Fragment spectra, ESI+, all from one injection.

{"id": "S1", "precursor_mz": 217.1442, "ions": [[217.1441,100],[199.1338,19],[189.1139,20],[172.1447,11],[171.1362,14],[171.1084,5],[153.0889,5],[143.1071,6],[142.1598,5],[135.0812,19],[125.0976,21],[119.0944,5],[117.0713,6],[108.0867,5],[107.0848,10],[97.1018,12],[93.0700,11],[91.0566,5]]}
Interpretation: Composition C11H21O4+; not identified further. RT 265 s.

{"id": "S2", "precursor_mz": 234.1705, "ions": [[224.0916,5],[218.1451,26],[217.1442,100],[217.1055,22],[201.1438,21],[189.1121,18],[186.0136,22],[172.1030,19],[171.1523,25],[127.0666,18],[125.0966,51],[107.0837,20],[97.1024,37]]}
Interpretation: Ion formula probably C11H24NO4+. Estimated probability 0.73. RT 265 s.
Peaks:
97.1024 C7H13+ loss of C4H11NO4
125.0966 C8H13O+ loss of C3H11NO3
189.1121 C9H17O4+ loss of C2H7N
217.1442 C11H21O4+ loss of NH3

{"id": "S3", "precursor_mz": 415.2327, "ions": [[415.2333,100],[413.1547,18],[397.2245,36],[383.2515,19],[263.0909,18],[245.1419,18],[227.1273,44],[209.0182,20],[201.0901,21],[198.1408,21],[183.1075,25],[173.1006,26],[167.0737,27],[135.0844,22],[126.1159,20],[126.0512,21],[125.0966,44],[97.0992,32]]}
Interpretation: Ion formula probably C21H35O8+. May be an in-source fragment. Much of the strong signal is not assigned to this ion. RT 268 s.

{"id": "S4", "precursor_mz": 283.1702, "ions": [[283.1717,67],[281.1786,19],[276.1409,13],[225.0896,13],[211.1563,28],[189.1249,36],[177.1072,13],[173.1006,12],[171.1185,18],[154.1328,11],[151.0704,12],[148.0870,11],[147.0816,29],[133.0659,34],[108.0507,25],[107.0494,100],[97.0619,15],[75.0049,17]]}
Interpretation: C19H23O2+; most likely C19H22O2 as [M+H]+. No structure assigned. RT 268 s.

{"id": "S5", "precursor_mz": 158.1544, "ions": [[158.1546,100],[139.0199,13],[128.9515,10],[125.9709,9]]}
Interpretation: Composition C9H20NO+; not identified further. This scan alone may not settle the call. RT 269 s.

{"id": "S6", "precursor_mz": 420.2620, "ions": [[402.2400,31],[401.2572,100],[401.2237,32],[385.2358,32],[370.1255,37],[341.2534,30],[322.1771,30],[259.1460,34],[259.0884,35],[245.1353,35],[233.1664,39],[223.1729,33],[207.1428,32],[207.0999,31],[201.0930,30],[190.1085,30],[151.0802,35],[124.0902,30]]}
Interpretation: Formula: undetermined. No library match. RT 272 s.

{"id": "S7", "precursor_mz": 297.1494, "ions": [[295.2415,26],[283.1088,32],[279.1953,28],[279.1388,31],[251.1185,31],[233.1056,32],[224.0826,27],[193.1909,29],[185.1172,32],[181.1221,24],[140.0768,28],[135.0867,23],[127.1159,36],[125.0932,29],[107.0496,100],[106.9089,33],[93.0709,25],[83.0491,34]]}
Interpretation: Ion formula probably C19H21O3+. Much of the strong signal is not assigned to this ion. RT 273 s.

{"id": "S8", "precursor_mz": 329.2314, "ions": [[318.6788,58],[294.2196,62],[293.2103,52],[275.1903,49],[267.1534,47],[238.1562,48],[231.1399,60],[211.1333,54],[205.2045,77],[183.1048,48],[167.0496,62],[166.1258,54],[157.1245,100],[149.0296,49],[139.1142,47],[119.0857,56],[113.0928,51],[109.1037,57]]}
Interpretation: Ion formula probably C18H33O5+. This scan alone may not settle the call. Much of the strong signal is not assigned to this ion. RT 276 s.

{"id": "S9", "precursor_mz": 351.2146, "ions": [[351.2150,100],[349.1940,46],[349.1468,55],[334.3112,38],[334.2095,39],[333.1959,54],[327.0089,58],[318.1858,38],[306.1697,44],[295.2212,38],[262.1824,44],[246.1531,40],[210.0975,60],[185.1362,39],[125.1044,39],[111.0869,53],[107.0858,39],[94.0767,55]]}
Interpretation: Ion formula probably C18H32NaO5+. This ion alone may not settle the call. Much of the strong signal is not assigned to this ion. RT 279 s.

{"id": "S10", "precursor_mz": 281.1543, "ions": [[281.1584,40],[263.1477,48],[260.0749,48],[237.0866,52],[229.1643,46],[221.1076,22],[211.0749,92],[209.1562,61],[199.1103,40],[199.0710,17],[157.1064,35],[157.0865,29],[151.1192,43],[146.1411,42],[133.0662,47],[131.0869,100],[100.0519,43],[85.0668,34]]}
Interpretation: Ion formula probably C19H21O2+. This scan alone may not settle the call. RT 282 s.

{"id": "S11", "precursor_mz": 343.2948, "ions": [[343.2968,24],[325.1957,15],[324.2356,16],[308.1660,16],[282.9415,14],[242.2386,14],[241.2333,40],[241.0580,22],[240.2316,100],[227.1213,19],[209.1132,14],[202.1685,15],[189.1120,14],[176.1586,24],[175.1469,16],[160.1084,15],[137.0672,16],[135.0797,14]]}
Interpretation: Ion formula probably C19H39N2O3+. Much of the strong signal is not assigned to this ion. RT 284 s.

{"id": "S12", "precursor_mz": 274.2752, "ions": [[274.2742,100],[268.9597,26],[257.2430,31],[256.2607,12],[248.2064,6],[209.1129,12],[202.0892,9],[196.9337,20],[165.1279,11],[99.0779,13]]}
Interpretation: Ion formula probably C16H36NO2+. RT 286 s.

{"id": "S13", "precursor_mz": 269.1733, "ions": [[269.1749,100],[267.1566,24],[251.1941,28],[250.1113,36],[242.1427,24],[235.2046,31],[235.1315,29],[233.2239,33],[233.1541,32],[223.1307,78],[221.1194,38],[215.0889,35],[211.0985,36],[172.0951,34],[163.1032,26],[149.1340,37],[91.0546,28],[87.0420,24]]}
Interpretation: Losses from the precursor: C2H6O to 223.1307. Low-mass fragments fit 91.0546 C7H7+. Commonly read as 91.0546 (benzyl or tropylium), though other structures fit. Formula: undetermined. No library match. RT 293 s.

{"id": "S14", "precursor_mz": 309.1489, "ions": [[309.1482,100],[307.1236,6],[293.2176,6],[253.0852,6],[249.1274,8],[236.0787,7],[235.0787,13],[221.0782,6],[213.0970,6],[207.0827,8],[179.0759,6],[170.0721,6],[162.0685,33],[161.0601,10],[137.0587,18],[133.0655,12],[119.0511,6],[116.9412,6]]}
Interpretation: Ion formula probably C20H21O3+. RT 297 s.

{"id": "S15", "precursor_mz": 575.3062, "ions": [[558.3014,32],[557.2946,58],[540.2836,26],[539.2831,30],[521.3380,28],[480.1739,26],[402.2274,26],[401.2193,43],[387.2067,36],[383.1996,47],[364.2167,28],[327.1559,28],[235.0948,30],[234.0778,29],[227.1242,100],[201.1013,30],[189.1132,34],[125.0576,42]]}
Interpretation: Ion formula probably C28H47O12+. This spectrum alone may not be enough to confirm it. Much of the strong signal is not assigned to this ion. RT 300 s.

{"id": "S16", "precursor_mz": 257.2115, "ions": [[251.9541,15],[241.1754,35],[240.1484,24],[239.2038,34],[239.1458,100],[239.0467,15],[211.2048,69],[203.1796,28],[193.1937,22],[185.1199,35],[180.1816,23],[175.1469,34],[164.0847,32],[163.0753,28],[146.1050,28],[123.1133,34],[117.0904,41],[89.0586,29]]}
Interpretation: Ion formula probably C15H29O3+. Much of the strong signal is not assigned to this ion. RT 303 s.

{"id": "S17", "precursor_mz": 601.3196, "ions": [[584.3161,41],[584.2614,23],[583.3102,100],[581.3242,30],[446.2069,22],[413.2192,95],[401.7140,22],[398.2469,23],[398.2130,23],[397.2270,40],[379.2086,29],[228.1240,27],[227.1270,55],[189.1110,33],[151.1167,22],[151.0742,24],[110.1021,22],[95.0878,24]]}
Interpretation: Losses from the precursor: H2O to 583.3102. Formula: undetermined. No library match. RT 314 s.

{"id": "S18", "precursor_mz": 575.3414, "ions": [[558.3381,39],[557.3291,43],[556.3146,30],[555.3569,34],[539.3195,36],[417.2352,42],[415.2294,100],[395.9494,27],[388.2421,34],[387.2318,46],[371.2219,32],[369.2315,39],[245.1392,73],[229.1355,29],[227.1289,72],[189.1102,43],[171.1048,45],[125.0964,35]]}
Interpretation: C29H51O11+; most likely C29H50O11 as [M+H]+. No structure assigned. Class: Glycerolipids. This scan alone may not settle the call. Estimated probability 0.89. RT 315 s.
Peaks:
125.0964 C8H13O+
189.1102 C9H17O4+
227.1289 C12H19O4+
245.1392 C12H21O5+
415.2294 C21H35O8+ loss of C8H16O3
417.2352 C17H37O11+ loss of C12H14
539.3195 C29H47O9+ loss of 2 H2O
557.3291 C29H49O10+ loss of H2O

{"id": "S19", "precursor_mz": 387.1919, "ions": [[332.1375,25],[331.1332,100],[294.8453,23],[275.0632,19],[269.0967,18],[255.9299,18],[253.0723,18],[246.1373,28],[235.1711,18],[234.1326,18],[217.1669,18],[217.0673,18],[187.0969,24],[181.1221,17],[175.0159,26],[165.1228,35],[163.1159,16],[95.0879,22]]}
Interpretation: Ion formula probably C21H27N2O5+. This scan alone may not settle the call. Much of the strong signal is not assigned to this ion. RT 317 s.

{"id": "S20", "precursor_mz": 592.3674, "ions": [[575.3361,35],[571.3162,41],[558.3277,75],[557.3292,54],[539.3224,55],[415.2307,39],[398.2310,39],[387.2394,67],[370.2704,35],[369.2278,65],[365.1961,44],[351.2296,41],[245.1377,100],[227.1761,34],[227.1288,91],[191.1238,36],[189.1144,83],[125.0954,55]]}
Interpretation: Ion formula probably C29H54NO11+. This ion alone may not settle the call. Estimated probability 0.58. RT 318 s.
Peaks:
125.0954 C8H13O+
227.1288 C12H19O4+
245.1377 C12H21O5+
369.2278 C20H33O6+
387.2394 C20H35O7+
415.2307 C21H35O8+ loss of C8H19NO3
539.3224 C29H47O9+ loss of 2 H2O + NH3
557.3292 C29H49O10+ loss of H2O + NH3
558.3277 C28H48NO10+ loss of CH6O

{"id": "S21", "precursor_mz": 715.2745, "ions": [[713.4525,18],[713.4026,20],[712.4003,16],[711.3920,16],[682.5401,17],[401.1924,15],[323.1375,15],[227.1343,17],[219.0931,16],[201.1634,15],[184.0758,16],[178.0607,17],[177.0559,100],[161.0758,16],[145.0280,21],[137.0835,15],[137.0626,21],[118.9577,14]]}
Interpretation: Composition C40H43O12+; not identified further. This scan alone may not settle the call. Much of the strong signal is not assigned to this ion. RT 323 s.

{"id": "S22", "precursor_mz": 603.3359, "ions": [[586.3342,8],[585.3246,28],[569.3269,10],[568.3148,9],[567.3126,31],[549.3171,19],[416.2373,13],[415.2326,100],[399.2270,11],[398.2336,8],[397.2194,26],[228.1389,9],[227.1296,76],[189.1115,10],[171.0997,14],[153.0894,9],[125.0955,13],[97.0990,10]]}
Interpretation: Ion formula probably C30H51O12+. RT 324 s.
Peaks:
125.0955 C8H13O+
153.0894 C9H13O2+
189.1115 C9H17O4+
227.1296 C12H19O4+
397.2194 C21H33O7+
415.2326 C21H35O8+ loss of C9H16O4
567.3126 C30H47O10+ loss of 2 H2O
585.3246 C30H49O11+ loss of H2O

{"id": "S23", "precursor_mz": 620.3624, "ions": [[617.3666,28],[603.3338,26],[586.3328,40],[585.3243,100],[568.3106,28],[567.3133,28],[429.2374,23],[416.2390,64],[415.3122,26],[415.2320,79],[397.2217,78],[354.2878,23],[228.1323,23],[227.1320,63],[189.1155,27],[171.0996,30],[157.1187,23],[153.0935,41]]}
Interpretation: Ion formula probably C30H54NO12+. This ion alone may not settle the call. Estimated probability 0.69. RT 324 s.
Peaks:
397.2217 C21H33O7+
415.2320 C21H35O8+
567.3133 C30H47O10+ loss of 2 H2O + NH3
568.3106 C29H46NO10+ loss of CH8O2
585.3243 C30H49O11+ loss of H2O + NH3
603.3338 C30H51O12+ loss of NH3

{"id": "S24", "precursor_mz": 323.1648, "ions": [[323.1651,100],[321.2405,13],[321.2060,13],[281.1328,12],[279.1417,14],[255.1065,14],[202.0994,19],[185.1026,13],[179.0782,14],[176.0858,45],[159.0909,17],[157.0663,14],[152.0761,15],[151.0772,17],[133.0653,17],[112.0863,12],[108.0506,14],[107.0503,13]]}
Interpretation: Composition C21H23O3+; not identified further. This scan alone may not settle the call. Much of the strong signal is not assigned to this ion. RT 325 s.

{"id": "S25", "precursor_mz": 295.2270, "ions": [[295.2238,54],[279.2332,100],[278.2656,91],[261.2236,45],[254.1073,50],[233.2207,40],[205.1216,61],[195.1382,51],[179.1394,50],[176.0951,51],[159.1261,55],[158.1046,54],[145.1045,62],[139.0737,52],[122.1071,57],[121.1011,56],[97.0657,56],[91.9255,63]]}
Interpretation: Ion formula probably C18H31O3+. Much of the strong signal is not assigned to this ion. RT 327 s.

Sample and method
MS platform: maXis
Method: C18 positive ESI, maXis Q-TOF
Run type: blank
Data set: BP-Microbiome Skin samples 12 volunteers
